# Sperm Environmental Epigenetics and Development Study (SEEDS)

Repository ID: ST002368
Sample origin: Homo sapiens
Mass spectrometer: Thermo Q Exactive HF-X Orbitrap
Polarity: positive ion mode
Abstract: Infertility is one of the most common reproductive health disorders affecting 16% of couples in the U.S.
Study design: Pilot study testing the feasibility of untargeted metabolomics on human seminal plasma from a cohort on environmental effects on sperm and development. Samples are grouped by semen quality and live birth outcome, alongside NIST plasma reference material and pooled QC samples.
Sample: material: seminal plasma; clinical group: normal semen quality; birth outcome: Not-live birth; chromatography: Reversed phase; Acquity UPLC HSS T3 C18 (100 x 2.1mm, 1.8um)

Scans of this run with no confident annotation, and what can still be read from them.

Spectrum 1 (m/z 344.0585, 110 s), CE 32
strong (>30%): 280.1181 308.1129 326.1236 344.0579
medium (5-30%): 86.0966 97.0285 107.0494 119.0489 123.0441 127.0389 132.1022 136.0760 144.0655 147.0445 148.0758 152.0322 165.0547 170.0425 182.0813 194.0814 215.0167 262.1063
Ion C11H15NNaO10+, likely [M+Na]+ of C11H15NO10; structure open. The spectrum may be mixed.

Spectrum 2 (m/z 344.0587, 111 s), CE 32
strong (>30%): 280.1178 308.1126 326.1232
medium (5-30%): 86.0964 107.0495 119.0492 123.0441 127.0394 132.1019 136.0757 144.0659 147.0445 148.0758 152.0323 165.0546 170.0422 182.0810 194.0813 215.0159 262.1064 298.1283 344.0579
Ion C11H15NNaO10+, likely [M+Na]+ of C11H15NO10; structure open. Much of the strong signal is not assigned to this ion. The spectrum may be mixed.

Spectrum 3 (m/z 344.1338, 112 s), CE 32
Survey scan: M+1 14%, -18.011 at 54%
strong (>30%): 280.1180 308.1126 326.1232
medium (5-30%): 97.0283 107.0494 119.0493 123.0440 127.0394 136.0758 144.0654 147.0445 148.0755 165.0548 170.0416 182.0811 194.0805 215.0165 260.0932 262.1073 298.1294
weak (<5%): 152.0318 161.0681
[M+H]+ of C15H21NO8; probably N-Fructosyl tyrosine, O=C(O)C(Cc1ccc(O)cc1)NCC1(O)OC(CO)C(O)C1O or a near isomer. Class: Carboxylic acids and derivatives.
Peaks: 97.0283 C5H5O2+; 107.0494 C7H7O+; 119.0493 C8H7O+; 123.0440 C7H7O2+; 127.0394 C6H7O3+; 136.0758 C8H10NO+; 144.0654 C6H10NO3+; 147.0445 C9H7O2+; 148.0755 C9H10NO+; 165.0548 C9H9O3+; 182.0811 C9H12NO3+; 194.0805 C10H12NO3+; 262.1073 C14H16NO4+ (loss of CH6O4); 280.1180 C14H18NO5+ (loss of CH2O2 + H2O); 298.1294 C14H20NO6+ (loss of CH2O2); 308.1126 C15H18NO6+ (loss of 2 H2O); 326.1232 C15H20NO7+ (loss of H2O)
Ranked candidates for C15H21NO8 [M+H]+: N-(1-deoxy-fructopyranos-1-yl)-tyrosine betaine, O=C(O)C(Cc1ccc(O)cc1)NCC1(O)OCC(O)C(O)C1O (0.18); N-Fructosyl tyrosine, O=C(O)C(Cc1ccc(O)cc1)NCC1(O)OC(CO)C(O)C1O (0.17); O=C(O)C(Cc1ccc(O)cc1)NCC(=O)C(O)C(O)C(O)CO (0.03); not listed (0.62)

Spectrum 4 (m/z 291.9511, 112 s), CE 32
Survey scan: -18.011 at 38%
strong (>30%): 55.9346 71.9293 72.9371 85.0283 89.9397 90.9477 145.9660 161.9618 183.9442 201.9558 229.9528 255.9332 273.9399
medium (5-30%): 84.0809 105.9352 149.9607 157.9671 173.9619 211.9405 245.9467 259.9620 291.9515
Likely inorganic or metal-containing ion.

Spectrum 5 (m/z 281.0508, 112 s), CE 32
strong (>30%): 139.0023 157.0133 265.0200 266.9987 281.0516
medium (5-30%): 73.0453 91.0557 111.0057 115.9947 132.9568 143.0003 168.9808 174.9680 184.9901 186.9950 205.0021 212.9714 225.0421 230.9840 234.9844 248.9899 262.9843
Likely siloxane background ion. A better scan would help confirm this.

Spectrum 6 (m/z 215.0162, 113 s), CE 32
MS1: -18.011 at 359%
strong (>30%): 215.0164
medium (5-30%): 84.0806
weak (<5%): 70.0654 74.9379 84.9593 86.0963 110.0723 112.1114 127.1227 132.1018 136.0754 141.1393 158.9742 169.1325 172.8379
Likely inorganic or metal-containing ion. A better scan would help confirm this.

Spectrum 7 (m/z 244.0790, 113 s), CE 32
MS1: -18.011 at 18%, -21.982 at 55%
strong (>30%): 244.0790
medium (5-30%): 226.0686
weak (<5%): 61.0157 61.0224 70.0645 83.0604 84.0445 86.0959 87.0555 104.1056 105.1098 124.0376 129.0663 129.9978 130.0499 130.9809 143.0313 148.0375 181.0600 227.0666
Tentatively N-acetylglucosamine, CC(=O)NC1C(O)OC(CO)C(O)C1O or a related isomer (C8H15NO6, [M+Na]+). Class: Organooxygen compounds.
Peaks: 70.0645 C4H8N+; 84.0445 C4H6NO+; 86.0959 C5H12N+; 124.0376 C4H7NNaO2+; 130.0499 C5H8NO3+; 143.0313 C4H8NaO4+; 226.0686 C8H13NNaO5+ (loss of H2O); 244.0790 C8H15NNaO6+ precursor
Ranked candidates for C8H15NO6 [M+Na]+: N-acetylglucosamine, CC(=O)NC1C(O)OC(CO)C(O)C1O (0.32); N-Acetyl-D-Mannosamine, CC(=O)NC(C=O)C(O)C(O)C(O)CO (0.08); CN(C=O)C1C(O)OC(CO)C(O)C1O (0.04); not listed (0.56)

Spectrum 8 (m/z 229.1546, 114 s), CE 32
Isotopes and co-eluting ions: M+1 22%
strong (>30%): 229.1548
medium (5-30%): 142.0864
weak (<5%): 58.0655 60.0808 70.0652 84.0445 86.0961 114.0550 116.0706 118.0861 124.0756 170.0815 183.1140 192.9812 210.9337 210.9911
Tentatively Tmap, CC(C(=O)N1CCCC1C(=O)[O-])[N+](C)(C)C (C11H21N2O3, [M]+). Class: Carboxylic acids and derivatives.
Peaks: 58.0655 C3H8N+; 60.0808 C3H10N+; 70.0652 C4H8N+; 84.0445 C4H6NO+; 86.0961 C5H12N+; 114.0550 C5H8NO2+; 116.0706 C5H10NO2+; 118.0861 C5H12NO2+; 124.0756 C7H10NO+; 142.0864 C7H12NO2+ (loss of C4H9NO); 170.0815 C8H12NO3+ (loss of C3H9N); 229.1548 C11H21N2O3+ precursor
Ranked candidates for C11H20N2O3 [M]+: Tmap, CC(C(=O)N1CCCC1C(=O)[O-])[N+](C)(C)C (0.69); not listed (0.31)

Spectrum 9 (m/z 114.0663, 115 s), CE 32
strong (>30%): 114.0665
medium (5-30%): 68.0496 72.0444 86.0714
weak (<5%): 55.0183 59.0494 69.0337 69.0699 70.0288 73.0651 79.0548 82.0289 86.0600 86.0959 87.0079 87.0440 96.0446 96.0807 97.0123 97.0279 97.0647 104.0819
Tentatively Creatinine, CN1CC(=O)NC1=N (C4H7N3O, [M+H]+).

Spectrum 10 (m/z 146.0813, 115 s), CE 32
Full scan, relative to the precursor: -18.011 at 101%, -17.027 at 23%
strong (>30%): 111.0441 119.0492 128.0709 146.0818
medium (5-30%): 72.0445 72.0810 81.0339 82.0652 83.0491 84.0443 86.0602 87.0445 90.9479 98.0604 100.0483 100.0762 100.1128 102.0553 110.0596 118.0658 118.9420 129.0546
Ion formula C6H12NO3+; adduct and structure open.
Peaks: 72.0445 C3H6NO+ (loss of C3H6O2); 72.0810 C4H10N+ (loss of C2H2O3); 81.0339 C5H5O+ (loss of CH7NO2); 82.0652 C5H8N+ (loss of CH2O2 + H2O); 83.0491 C5H7O+ (loss of CH5NO2); 84.0443 C4H6NO+ (loss of C2H6O2); 86.0602 C4H8NO+ (loss of C2H4O2); 87.0445 C4H7O2+ (loss of C2H5NO); 98.0604 C5H8NO+ (loss of CH4O2); 100.0762 C5H10NO+ (loss of CH2O2); 102.0553 C4H8NO2+ (loss of C2H4O); 110.0596 C6H8NO+ (loss of 2 H2O); 111.0441 C6H7O2+ (loss of H2O + NH3); 128.0709 C6H10NO2+ (loss of H2O); 129.0546 C6H9O3+ (loss of NH3); 146.0818 C6H12NO3+ precursor

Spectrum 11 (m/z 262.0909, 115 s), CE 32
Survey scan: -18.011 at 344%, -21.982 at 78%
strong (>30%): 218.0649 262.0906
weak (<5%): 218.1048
Ion formula probably C9H13N5NaO3+. Class: Pteridines and derivatives.
Peaks: 218.0649 C7H9N5NaO2+ (loss of C2H4O); 262.0906 C9H13N5NaO3+ precursor
Ranked candidates for C9H13N5O3 [M+Na]+: Dihydrobiopterin, CC(O)C(O)C1=Nc2c([nH]c(N)nc2=O)NC1 (0.11); not listed (0.89)

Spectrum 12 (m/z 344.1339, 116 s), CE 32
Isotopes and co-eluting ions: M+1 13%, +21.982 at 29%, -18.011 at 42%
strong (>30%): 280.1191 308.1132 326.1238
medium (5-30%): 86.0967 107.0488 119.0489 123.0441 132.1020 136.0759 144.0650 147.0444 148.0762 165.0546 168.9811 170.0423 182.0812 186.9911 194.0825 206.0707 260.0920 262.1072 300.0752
[M+H]+ of C15H21NO8; probably N-Fructosyl tyrosine, O=C(O)C(Cc1ccc(O)cc1)NCC1(O)OC(CO)C(O)C1O or a near isomer. Class: Carboxylic acids and derivatives.
Peaks: 86.0967 C5H12N+; 107.0488 C7H7O+; 119.0489 C8H7O+; 123.0441 C7H7O2+; 132.1020 C6H14NO2+; 136.0759 C8H10NO+; 144.0650 C6H10NO3+; 147.0444 C9H7O2+; 148.0762 C9H10NO+; 165.0546 C9H9O3+; 182.0812 C9H12NO3+; 260.0920 C14H14NO4+ (loss of CH8O4); 262.1072 C14H16NO4+ (loss of CH6O4); 280.1191 C14H18NO5+ (loss of CH2O2 + H2O); 308.1132 C15H18NO6+ (loss of 2 H2O); 326.1238 C15H20NO7+ (loss of H2O)
Ranked candidates for C15H21NO8 [M+H]+: N-(1-deoxy-fructopyranos-1-yl)-tyrosine betaine, O=C(O)C(Cc1ccc(O)cc1)NCC1(O)OCC(O)C(O)C1O (0.15); N-Fructosyl tyrosine, O=C(O)C(Cc1ccc(O)cc1)NCC1(O)OC(CO)C(O)C1O (0.11); O=C(O)C(Cc1ccc(O)cc1)NCC(=O)C(O)C(O)C(O)CO (0.03); not listed (0.71)

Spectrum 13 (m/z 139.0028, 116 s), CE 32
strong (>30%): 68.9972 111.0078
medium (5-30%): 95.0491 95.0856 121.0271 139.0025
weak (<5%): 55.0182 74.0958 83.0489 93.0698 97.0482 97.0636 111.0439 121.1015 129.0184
Ion formula probably C6H3O4+. A better scan would help confirm this.
Peaks: 55.0182 C3H3O+ (loss of C3O3); 68.9972 C3HO2+ (loss of C3H2O2); 111.0078 C5H3O3+ (loss of CO); 139.0025 C6H3O4+ precursor
Ranked candidates: 3-hydroxy-7-oxabicyclo[4.1.0]hepta-1(6),3-diene-2,5-dione, O=c1cc(O)c(=O)c2oc1=2 as [M+H]+ (0.04); cyclohex-5-ene-1,2,3,4-tetrone, O=c1ccc(=O)c(=O)c1=O as [M+H]+ (0.03); 2,5-Furandicarboxylic acid, O=C(O)c1ccc(C(=O)O)o1 as [M+H-H2O]+ (0.03); not listed (0.90)

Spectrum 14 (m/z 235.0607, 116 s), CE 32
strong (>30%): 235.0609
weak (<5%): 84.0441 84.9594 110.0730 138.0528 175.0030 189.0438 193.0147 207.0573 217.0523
Probably not a sample metabolite as such: iron adduct ion, FeC6H17N3O3+. A better scan would help confirm this.

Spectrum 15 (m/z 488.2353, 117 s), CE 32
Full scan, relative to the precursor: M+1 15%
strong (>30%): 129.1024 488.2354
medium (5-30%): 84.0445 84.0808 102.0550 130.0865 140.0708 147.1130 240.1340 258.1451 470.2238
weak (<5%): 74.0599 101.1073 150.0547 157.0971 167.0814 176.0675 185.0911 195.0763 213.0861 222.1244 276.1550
Ion C20H34N5O9+, likely [M+H]+ of C20H33N5O9; structure open. Class: Polypeptides.
Peaks: 74.0599 C3H8NO+; 84.0445 C4H6NO+; 84.0808 C5H10N+; 101.1073 C5H13N2+; 102.0550 C4H8NO2+; 129.1024 C6H13N2O+; 130.0865 C6H12NO2+; 140.0708 C7H10NO2+; 147.1130 C6H15N2O2+; 150.0547 C8H8NO2+; 157.0971 C7H13N2O2+; 167.0814 C8H11N2O2+; 176.0675 C5H10N3O4+; 185.0911 C6H11N5O2+•; 195.0763 C9H11N2O3+; 222.1244 C11H16N3O2+; 240.1340 C11H18N3O3+; 258.1451 C11H20N3O4+; 276.1550 C11H22N3O5+; 470.2238 C20H32N5O8+ (loss of H2O); 488.2354 C20H34N5O9+ precursor
Ranked candidates: CC(O)C(NC(=O)C1CCC(=O)N1)C(=O)NC(CCC(=O)O)C(=O)NC(CCCCN)C(=O)O as [M+H]+ (in silico) (0.09); CC(O)C(NC(=O)C(N)CCC(=O)O)C(=O)NC(CCC(=O)O)C(=O)NC(CCCCN)C(=O)O as [M+H-H2O]+ (in silico) (0.04); not listed (0.87)

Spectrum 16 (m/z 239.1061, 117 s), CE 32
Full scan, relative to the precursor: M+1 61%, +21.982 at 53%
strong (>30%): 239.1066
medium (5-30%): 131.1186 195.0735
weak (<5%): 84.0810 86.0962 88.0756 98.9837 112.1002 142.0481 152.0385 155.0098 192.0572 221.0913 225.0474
By mass alone: 131.1186 C6H15N2O+, 88.0756 C4H10NO+, 86.0962 C5H12N+, 84.0810 C5H10N+. Commonly read as 86.0962 (leucine or isoleucine immonium), 84.0810 (lysine or pipecolate immonium), though other structures fit. No formula scored well. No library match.

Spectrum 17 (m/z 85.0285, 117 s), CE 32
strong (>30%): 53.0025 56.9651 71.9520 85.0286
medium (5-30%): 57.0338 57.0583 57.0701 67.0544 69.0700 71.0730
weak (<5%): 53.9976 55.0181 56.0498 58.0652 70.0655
Ion formula probably C4H5O2+. This ion alone may not settle the call. The spectrum may be mixed.

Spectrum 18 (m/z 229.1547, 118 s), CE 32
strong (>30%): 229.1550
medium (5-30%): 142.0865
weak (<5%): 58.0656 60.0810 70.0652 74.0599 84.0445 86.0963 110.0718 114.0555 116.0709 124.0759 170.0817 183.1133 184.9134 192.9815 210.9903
Tentatively Tmap, CC(C(=O)N1CCCC1C(=O)[O-])[N+](C)(C)C (C11H21N2O3, [M]+).
Peaks: 58.0656 C3H8N+; 60.0810 C3H10N+; 70.0652 C4H8N+; 74.0599 C3H8NO+; 84.0445 C4H6NO+; 86.0963 C5H12N+; 114.0555 C5H8NO2+; 116.0709 C5H10NO2+; 124.0759 C7H10NO+; 142.0865 C7H12NO2+ (loss of C4H9NO); 170.0817 C8H12NO3+ (loss of C3H9N); 183.1133 C9H15N2O2+ (loss of C2H6O); 229.1550 C11H21N2O3+ precursor
Ranked candidates for C11H20N2O3 [M]+: Tmap, CC(C(=O)N1CCCC1C(=O)[O-])[N+](C)(C)C (0.67); not listed (0.33)

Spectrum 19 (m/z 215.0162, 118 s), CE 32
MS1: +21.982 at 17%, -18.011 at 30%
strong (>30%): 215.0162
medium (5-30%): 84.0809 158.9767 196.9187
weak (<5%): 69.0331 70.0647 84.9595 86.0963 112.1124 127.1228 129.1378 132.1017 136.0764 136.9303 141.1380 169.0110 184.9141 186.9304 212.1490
Likely inorganic or metal-containing ion. A better scan would help confirm this.

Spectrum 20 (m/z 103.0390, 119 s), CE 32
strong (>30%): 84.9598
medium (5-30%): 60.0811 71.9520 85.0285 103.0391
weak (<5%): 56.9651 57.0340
Ion C4H7O3+, likely [M+H]+ of C4H6O3; structure open. Much of the strong signal is not assigned to this ion. The spectrum may be mixed.

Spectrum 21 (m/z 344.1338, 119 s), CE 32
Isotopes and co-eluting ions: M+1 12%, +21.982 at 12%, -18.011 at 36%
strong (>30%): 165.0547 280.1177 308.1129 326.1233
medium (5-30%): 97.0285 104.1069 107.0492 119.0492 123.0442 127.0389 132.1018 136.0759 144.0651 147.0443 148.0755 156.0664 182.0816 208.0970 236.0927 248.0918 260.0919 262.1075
[M+H]+ of C15H21NO8; probably N-Fructosyl tyrosine, O=C(O)C(Cc1ccc(O)cc1)NCC1(O)OC(CO)C(O)C1O or a near isomer.
Peaks: 97.0285 C5H5O2+; 104.1069 C5H14NO+; 107.0492 C7H7O+; 119.0492 C8H7O+; 123.0442 C7H7O2+; 127.0389 C6H7O3+; 132.1018 C6H14NO2+; 136.0759 C8H10NO+; 144.0651 C6H10NO3+; 147.0443 C9H7O2+; 148.0755 C9H10NO+; 156.0664 C7H10NO3+; 165.0547 C9H9O3+; 182.0816 C9H12NO3+; 208.0970 C11H14NO3+; 236.0927 C12H14NO4+; 248.0918 C13H14NO4+ (loss of C2H8O4); 260.0919 C14H14NO4+ (loss of CH8O4); 262.1075 C14H16NO4+ (loss of CH6O4); 280.1177 C14H18NO5+ (loss of CH2O2 + H2O); 308.1129 C15H18NO6+ (loss of 2 H2O); 326.1233 C15H20NO7+ (loss of H2O)
Ranked candidates for C15H21NO8 [M+H]+: N-(1-deoxy-fructopyranos-1-yl)-tyrosine betaine, O=C(O)C(Cc1ccc(O)cc1)NCC1(O)OCC(O)C(O)C1O (0.18); N-Fructosyl tyrosine, O=C(O)C(Cc1ccc(O)cc1)NCC1(O)OC(CO)C(O)C1O (0.17); O=C(O)C(Cc1ccc(O)cc1)NCC(=O)C(O)C(O)C(O)CO (0.03); not listed (0.62)

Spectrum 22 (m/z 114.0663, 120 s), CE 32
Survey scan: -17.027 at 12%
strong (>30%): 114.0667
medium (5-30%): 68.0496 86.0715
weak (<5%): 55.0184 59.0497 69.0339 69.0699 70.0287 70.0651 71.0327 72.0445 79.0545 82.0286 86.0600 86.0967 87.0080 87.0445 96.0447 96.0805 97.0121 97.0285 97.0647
[M+H]+ of C4H7N3O; probably Creatinine, CN1CC(=O)NC1=N or a near isomer.
